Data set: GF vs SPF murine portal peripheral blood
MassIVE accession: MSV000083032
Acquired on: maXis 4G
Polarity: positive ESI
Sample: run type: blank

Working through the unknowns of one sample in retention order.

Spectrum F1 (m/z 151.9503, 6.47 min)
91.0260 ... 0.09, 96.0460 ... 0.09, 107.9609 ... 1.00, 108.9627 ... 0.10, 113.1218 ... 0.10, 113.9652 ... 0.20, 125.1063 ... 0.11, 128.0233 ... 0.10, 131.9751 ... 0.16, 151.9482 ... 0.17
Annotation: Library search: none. No confident formula. Precursor loses CO2 to 107.9609.

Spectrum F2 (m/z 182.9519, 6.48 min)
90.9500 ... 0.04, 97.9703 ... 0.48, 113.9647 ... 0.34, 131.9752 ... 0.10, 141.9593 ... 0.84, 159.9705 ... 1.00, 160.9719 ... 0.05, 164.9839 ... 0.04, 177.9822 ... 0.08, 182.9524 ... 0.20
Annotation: Likely inorganic or metal-containing ion. Confidence 0.80.

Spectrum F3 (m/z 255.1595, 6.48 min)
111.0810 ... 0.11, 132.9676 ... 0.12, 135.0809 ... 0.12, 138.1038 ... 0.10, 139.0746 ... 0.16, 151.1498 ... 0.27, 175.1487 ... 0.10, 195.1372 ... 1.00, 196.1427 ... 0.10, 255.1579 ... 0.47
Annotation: Best ion formula, uncertain: C14H23O4+.

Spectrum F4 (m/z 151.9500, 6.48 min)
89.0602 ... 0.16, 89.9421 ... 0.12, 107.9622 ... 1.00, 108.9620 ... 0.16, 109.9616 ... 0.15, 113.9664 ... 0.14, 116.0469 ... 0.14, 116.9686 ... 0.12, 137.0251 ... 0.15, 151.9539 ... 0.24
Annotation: Likely inorganic or metal-containing ion. Confidence 0.65.

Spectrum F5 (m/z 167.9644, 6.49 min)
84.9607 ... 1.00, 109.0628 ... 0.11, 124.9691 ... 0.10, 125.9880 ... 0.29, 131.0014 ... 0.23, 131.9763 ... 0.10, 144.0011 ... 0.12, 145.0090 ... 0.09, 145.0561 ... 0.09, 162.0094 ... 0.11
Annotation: Likely inorganic or metal-containing ion. This scan alone may not settle the call. Confidence 0.76.

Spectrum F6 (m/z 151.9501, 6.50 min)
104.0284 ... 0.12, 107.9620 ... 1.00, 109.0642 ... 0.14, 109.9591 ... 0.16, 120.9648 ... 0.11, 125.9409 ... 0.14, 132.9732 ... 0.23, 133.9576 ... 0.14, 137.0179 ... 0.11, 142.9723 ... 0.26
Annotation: Likely inorganic or metal-containing ion. Confidence 0.65.

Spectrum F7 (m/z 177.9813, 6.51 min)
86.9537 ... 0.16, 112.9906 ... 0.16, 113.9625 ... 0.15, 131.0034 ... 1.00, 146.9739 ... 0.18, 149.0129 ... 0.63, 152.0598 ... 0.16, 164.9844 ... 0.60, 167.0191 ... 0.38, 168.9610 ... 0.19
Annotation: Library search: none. No confident formula.

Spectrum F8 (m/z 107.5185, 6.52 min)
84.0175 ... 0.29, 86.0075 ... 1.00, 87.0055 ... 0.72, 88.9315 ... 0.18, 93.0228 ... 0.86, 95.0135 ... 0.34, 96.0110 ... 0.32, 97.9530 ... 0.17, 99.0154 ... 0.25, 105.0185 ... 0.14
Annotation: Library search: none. No confident formula.

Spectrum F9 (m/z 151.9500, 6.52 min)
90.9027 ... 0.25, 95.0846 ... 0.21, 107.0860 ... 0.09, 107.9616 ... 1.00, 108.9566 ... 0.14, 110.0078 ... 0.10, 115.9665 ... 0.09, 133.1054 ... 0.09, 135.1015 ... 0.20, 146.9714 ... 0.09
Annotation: Likely inorganic or metal-containing ion. Confidence 0.65.

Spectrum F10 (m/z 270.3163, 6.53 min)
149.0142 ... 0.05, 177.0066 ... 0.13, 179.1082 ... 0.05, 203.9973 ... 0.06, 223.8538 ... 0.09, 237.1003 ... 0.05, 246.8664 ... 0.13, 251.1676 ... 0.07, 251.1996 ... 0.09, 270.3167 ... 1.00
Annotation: Best ion formula, uncertain: C18H40N+.

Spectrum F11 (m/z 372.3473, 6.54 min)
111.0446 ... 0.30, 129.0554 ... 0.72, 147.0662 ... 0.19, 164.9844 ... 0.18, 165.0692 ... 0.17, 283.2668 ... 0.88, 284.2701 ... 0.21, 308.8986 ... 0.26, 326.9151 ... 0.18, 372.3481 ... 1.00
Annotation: Best ion formula, uncertain: C22H46NO3+.

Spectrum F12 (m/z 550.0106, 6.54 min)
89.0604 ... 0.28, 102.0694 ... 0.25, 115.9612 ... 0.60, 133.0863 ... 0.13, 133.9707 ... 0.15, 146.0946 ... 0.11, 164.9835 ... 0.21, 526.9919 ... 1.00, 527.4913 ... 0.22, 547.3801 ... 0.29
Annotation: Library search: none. No confident formula.

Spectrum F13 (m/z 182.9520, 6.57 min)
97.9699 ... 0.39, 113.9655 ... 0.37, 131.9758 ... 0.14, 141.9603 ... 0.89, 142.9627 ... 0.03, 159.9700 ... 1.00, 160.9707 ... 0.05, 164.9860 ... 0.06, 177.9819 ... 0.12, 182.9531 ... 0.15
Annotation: Likely inorganic or metal-containing ion. Confidence 0.80.

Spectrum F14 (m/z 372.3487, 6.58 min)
111.0455 ... 0.16 (C6H7O2+), 113.1320 ... 0.12, 129.0559 ... 0.40 (C6H9O3+), 147.0648 ... 0.32, 148.0721 ... 0.09, 283.2643 ... 1.00 (C18H35O2+ (loss of C4H11NO)), 284.2671 ... 0.25, 354.3446 ... 0.12, 370.3336 ... 0.11, 372.3480 ... 0.54 (precursor)
Annotation: Best ion formula, uncertain: C22H46NO3+. Confidence 0.54.

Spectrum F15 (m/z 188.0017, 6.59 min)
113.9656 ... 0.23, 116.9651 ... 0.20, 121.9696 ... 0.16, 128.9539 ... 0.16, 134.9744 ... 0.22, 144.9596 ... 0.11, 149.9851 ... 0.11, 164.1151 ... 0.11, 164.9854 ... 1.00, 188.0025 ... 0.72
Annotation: Likely inorganic or metal-containing ion. Confidence 0.65.

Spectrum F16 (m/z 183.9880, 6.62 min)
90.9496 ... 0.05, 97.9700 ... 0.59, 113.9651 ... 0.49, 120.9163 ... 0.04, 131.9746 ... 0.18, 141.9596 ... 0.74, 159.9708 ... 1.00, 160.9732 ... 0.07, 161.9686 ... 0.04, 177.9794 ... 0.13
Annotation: Likely inorganic or metal-containing ion. Confidence 0.80.

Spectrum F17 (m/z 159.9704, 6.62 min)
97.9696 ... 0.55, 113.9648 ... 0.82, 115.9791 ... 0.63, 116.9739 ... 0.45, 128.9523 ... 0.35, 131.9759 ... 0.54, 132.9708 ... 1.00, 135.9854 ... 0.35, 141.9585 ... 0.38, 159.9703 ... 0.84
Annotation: Likely inorganic or metal-containing ion. Confidence 0.65.

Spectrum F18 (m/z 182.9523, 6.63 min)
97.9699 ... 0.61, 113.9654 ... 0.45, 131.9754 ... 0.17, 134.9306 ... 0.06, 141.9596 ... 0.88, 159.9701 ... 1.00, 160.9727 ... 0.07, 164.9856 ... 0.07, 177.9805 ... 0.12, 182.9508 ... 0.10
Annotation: Likely inorganic or metal-containing ion. Confidence 0.80.

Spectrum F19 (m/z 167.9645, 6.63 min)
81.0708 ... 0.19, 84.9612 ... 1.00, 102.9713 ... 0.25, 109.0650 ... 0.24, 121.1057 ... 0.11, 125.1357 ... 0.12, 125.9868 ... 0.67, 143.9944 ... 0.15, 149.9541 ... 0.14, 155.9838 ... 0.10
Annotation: Likely inorganic or metal-containing ion. This scan alone may not settle the call. Confidence 0.78.

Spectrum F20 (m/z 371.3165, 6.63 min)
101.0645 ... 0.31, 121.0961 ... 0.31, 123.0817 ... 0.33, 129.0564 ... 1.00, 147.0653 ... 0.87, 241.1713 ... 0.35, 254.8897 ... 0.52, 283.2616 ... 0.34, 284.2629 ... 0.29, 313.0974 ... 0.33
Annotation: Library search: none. No confident formula.

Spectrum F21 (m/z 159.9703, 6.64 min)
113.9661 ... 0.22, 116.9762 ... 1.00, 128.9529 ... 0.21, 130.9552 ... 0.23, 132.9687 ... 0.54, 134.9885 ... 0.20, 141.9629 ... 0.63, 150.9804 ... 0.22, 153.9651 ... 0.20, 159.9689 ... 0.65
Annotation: Likely inorganic or metal-containing ion. Confidence 0.65.

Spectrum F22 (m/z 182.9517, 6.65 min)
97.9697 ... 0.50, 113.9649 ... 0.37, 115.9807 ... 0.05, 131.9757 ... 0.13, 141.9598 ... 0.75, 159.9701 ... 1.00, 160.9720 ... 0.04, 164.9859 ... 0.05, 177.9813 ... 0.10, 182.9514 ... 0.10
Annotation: Likely inorganic or metal-containing ion. Confidence 0.80.

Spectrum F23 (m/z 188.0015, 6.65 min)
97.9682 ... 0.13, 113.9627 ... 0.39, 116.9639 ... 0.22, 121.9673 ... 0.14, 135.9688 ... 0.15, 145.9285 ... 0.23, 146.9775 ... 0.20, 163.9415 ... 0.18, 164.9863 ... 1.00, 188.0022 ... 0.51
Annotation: Likely inorganic or metal-containing ion. Confidence 0.65.

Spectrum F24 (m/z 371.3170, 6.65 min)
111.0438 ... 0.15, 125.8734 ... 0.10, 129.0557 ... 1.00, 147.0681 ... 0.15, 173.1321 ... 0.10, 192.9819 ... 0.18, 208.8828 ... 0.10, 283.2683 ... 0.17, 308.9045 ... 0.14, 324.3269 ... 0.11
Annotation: Best ion formula, uncertain: C22H43O4+. This scan alone may not settle the call.

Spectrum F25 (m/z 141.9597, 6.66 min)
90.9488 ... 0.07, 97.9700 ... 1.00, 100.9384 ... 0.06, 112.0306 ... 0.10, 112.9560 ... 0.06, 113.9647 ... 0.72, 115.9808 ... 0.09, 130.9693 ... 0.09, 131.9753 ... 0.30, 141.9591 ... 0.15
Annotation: Likely inorganic or metal-containing ion. Confidence 0.80.

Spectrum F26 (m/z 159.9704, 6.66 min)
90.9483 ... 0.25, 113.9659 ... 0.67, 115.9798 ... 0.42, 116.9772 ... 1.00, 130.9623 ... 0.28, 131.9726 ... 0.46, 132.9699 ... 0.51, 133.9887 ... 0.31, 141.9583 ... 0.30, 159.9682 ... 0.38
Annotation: Likely inorganic or metal-containing ion. Confidence 0.65.

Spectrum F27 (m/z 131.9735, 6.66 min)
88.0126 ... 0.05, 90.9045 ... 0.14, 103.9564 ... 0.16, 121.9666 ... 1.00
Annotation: Likely inorganic or metal-containing ion. Confidence 0.80.

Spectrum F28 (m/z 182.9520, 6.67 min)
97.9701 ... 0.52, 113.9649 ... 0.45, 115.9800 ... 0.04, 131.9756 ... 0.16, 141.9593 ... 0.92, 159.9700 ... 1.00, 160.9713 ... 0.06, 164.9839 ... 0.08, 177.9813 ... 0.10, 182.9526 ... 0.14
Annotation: Likely inorganic or metal-containing ion. Confidence 0.80.

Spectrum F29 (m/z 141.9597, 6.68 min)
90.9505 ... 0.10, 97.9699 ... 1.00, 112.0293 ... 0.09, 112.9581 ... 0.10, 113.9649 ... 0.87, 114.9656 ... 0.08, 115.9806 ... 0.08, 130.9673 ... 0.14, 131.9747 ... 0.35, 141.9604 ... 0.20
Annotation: Likely inorganic or metal-containing ion. Confidence 0.80.

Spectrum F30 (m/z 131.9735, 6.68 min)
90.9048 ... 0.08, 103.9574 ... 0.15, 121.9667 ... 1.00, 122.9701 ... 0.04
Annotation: Likely inorganic or metal-containing ion. Confidence 0.80.

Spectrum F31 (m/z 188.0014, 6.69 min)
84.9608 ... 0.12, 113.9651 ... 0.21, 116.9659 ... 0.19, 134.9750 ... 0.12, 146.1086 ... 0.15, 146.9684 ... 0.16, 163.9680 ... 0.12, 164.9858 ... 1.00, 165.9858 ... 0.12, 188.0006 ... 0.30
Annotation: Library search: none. No confident formula.

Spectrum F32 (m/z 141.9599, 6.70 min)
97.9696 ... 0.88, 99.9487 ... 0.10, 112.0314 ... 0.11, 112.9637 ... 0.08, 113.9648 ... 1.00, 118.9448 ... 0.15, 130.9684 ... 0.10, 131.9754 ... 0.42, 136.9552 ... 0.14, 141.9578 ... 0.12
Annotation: Likely inorganic or metal-containing ion. Confidence 0.80.

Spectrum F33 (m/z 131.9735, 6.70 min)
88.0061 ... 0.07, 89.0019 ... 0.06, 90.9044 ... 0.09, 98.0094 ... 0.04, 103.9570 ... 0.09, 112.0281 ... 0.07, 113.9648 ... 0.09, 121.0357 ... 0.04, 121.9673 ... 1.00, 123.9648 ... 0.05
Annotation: Likely inorganic or metal-containing ion. Confidence 0.80.

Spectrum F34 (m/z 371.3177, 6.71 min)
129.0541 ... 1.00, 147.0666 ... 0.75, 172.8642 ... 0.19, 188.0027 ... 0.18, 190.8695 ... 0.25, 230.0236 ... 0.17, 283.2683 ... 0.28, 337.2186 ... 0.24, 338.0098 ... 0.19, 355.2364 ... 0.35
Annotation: Best ion formula, uncertain: C22H43O4+. This scan alone may not settle the call. Some main peaks are unassigned, so the spectrum may be mixed.
